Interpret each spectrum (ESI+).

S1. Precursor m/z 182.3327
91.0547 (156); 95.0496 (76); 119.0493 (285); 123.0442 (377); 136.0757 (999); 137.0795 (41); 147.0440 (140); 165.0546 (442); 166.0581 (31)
No formula scored well. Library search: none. It comes off at 1.5 min.

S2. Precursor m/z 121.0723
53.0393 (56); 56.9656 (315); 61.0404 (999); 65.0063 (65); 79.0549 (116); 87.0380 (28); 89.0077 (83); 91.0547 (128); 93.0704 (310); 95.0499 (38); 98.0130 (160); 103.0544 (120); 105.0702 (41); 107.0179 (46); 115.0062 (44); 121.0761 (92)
Best ion formula, uncertain: C2H9N4O2+. It comes off at 1.6 min.

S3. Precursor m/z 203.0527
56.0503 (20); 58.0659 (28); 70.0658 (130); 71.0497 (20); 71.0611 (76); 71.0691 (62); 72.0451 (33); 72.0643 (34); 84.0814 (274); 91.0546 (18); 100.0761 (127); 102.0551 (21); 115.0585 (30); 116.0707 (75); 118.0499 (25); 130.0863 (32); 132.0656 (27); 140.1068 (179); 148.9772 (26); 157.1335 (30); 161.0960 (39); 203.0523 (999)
Fragments with one fitting formula: 91.0546 C7H7+, 72.0451 C3H6NO+, 71.0497 C4H7O+. No formula scored well. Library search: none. It comes off at 1.4 min.

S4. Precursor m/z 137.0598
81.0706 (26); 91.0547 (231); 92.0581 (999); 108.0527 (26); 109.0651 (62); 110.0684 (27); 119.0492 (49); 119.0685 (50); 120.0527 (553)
Mass differences fit CH2O2 to 91.0547. Fragments: 119.0492 C8H7O+, 109.0651 C7H9O+, 91.0547 C7H7+. C8H9O2+; most likely C8H8O2 as [M+H]+. No structure assigned. Some main peaks are unassigned, so the spectrum may be mixed. It comes off at 1.5 min.

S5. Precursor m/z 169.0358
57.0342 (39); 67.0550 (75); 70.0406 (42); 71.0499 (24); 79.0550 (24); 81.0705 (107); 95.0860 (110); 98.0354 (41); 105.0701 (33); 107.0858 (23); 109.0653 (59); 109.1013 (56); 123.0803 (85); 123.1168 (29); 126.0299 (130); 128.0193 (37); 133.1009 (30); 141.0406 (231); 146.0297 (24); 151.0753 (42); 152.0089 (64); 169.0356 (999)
Mass differences fit NH3 to 152.0089, CO to 141.0406, HNCO to 126.0299. Fragment formulas: 141.0406 C4H5N4O2+, 126.0299 C4H4N3O2+, 98.0354 C3H4N3O+. Tentatively Uric acid, O=c1[nH]c(=O)c2[nH]c(O)nc2[nH]1 (C5H4N4O3, [M+H]+). It comes off at 1.6 min.

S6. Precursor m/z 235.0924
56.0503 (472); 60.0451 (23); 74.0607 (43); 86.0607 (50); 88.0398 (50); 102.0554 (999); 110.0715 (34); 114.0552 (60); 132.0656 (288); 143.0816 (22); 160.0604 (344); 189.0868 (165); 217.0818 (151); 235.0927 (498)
Mass differences fit H2O to 217.0818, CH2O2 to 189.0868, C2H5NO2 to 160.0604. Assigned ions: 160.0604 C6H10NO4+, 132.0656 C5H10NO3+, 102.0554 C4H8NO2+, 56.0503 C3H6N+. [M+H]+ of C8H14N2O6, probably Ethylenediaminetriacetic acid, O=C(O)CNCCN(CC(=O)O)CC(=O)O. It comes off at 1.3 min.
Possible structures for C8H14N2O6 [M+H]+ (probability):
- Ethylenediaminetriacetic acid, O=C(O)CNCCN(CC(=O)O)CC(=O)O 71%
- something else 29%

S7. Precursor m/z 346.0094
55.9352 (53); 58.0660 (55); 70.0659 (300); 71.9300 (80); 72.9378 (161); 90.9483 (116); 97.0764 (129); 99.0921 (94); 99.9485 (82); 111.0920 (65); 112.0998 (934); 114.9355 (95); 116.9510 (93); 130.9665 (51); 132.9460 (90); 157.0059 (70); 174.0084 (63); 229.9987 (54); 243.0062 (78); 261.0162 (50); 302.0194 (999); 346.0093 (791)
Likely iron adduct ion: FeC10H14N2O8+. It comes off at 1.6 min.

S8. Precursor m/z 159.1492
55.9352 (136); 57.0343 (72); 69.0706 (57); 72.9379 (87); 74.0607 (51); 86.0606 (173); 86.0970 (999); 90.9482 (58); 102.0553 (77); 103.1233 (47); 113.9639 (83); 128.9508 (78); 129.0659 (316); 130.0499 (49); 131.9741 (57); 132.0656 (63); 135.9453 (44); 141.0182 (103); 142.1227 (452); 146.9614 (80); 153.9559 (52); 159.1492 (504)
Mass differences fit NH3 to 142.1227. Tentatively C3:0 Cadaverine, CCC(=O)NCCCCCN or a related isomer (C8H18N2O, [M+H]+). It comes off at 1.5 min.
Possible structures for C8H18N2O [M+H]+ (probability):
- C3:0 Cadaverine, CCC(=O)NCCCCCN 41%
- CC(=O)CNCCCCCN (in silico) 6%
- N-(3-amino-3-methylbutyl)propanamide, CCC(=O)NCCC(C)(C)N 4%
- N-(4-aminopentyl)propanamide, CCC(=O)NCCCC(C)N 3%
- something else 46%

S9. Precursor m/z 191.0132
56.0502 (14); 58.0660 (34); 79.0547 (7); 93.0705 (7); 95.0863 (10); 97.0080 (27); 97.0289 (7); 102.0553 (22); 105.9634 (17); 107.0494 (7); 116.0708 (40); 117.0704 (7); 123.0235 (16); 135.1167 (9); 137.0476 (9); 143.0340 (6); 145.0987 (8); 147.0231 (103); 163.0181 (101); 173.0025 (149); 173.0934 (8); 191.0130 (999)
Mass differences fit H2O to 173.0025, CO to 163.0181, CO2 to 147.0231. C5H7N2O4S+; most likely C5H6N2O4S as [M+H]+. No structure assigned. It comes off at 1.6 min.

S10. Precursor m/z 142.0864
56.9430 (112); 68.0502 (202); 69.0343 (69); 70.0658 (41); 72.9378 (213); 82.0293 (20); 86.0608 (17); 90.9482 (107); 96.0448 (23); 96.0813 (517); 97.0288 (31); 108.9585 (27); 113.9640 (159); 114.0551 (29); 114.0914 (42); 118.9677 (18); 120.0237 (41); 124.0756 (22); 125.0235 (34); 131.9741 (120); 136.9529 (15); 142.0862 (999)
Mass differences fit CH2O2 to 96.0813. Ion formula C7H12NO2+; adduct and structure open. A better scan would help confirm this. It comes off at 1.4 min.

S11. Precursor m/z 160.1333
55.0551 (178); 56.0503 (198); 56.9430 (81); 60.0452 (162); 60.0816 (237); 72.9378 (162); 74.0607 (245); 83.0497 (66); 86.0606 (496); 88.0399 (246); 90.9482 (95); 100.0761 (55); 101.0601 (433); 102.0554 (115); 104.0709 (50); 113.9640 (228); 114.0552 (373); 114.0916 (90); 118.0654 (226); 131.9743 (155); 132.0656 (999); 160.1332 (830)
Mass differences fit C3H9N to 101.0601. Ion formula C8H18NO2+; adduct and structure open. It comes off at 1.4 min.

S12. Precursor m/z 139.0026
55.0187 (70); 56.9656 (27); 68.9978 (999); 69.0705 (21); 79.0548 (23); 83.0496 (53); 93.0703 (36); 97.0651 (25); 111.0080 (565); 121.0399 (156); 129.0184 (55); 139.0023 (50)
Mass differences fit CO to 111.0080. Best ion formula, uncertain: C6H3O4+. Possibly formed in the source. It comes off at 1.4 min.

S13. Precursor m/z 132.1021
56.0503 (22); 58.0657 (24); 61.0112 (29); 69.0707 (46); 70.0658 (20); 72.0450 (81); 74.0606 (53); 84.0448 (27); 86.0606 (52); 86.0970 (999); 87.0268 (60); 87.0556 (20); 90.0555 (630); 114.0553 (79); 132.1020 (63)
Mass differences fit C3H6 to 90.0555, CH2O2 to 86.0970. Tentatively Leucine, CC(C)CC(N)C(=O)O or a related isomer (C6H13NO2, [M+H]+). It comes off at 1.5 min.
Possible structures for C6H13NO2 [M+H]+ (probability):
- Leucine, CC(C)CC(N)C(=O)O 55%
- Isoleucine, CCC(C)C(N)C(=O)O 6%
- something else 39%

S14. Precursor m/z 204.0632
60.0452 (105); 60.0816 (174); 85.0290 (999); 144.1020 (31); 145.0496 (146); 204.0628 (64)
[M+Na]+ of C9H11NO3, probably Tyrosine, NC(Cc1ccc(O)cc1)C(=O)O. This ion alone may not settle the call. It comes off at 1.5 min.

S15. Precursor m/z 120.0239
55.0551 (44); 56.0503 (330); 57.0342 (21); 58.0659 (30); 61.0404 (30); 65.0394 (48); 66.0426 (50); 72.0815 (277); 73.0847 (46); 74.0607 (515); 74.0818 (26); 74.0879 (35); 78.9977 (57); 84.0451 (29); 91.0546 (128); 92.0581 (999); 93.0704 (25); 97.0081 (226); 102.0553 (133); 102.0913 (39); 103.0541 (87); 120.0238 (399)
No formula scored well. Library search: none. It comes off at 1.5 min.

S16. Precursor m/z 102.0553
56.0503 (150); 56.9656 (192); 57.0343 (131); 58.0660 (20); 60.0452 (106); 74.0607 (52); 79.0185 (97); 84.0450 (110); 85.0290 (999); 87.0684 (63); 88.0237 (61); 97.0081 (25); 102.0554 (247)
Mass differences fit NH3 to 85.0290, H2O to 84.0450, CH3NO to 57.0343, CH2O2 to 56.0503. C4H8NO2+; most likely C4H7NO2 as [M+H]+. No structure assigned. It comes off at 1.4 min.
Possible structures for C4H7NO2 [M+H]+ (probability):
- Acetoacetamide, CC(=O)CC(N)=O 13%
- something else 87%

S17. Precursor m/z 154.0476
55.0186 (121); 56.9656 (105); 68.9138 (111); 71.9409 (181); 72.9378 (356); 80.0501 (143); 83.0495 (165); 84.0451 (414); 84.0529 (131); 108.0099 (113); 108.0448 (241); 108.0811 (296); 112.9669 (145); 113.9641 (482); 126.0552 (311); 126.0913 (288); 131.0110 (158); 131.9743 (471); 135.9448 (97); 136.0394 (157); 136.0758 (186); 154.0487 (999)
Ion formula C5H9NNaO3+; adduct and structure open. This ion alone may not settle the call. It comes off at 1.4 min.

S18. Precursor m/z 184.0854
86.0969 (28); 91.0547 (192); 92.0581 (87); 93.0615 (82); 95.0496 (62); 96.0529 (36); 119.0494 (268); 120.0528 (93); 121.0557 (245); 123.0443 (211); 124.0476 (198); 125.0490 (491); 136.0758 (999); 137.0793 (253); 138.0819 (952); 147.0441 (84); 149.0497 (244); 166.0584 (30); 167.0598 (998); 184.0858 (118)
Mass differences fit NH3 to 167.0598, H2O + NH3 to 149.0497. Fragments with one fitting formula: 136.0758 C8H10NO+, 123.0443 C7H7O2+, 91.0547 C7H7+. No formula scored well. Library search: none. It comes off at 1.5 min.

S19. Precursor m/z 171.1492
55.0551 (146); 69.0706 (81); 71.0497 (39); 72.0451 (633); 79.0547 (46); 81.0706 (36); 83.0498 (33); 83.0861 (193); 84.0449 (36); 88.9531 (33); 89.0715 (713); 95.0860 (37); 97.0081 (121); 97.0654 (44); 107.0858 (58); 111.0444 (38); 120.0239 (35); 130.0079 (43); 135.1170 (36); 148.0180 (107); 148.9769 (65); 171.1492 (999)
C9H19N2O+; most likely C9H18N2O as [M+H]+. No structure assigned. It comes off at 1.6 min.
Possible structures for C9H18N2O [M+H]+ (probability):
- 3-Cyclohexyl-1,1-dimethylurea, CN(C)C(=O)NC1CCCCC1 48%
- something else 52%

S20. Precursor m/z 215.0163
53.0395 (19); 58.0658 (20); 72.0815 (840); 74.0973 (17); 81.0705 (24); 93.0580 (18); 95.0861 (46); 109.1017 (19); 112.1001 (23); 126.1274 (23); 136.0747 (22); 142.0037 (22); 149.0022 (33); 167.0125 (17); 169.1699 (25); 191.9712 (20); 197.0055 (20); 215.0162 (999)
Best ion formula, uncertain: C6H8NaO7+. This ion alone may not settle the call. It comes off at 1.4 min.

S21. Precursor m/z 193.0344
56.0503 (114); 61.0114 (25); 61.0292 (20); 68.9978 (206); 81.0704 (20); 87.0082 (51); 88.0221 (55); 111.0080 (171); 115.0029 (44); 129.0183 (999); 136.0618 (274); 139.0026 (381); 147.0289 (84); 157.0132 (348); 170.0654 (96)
Mass differences fit 2 H2O to 157.0132, 3 H2O to 139.0026, CH2O2 + H2O to 129.0183. [M+H]+ of C6H8O7, probably Citric acid, O=C(O)CC(O)(CC(=O)O)C(=O)O. It comes off at 1.3 min.
Possible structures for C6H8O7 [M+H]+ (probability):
- Citric acid, O=C(O)CC(O)(CC(=O)O)C(=O)O 86%
- something else 14%

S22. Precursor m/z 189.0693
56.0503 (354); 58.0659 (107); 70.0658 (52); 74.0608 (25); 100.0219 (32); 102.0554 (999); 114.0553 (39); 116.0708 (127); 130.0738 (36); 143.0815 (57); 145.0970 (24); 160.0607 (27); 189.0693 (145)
Best ion formula, uncertain: C7H13N2O2S+. This ion alone may not settle the call. It comes off at 1.5 min.

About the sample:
Organism or sample type: Homo sapiens
Study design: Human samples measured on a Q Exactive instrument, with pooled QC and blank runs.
Sample: method: Q Exactive
Project: data grenoble-08-06-2020-blabla
Repository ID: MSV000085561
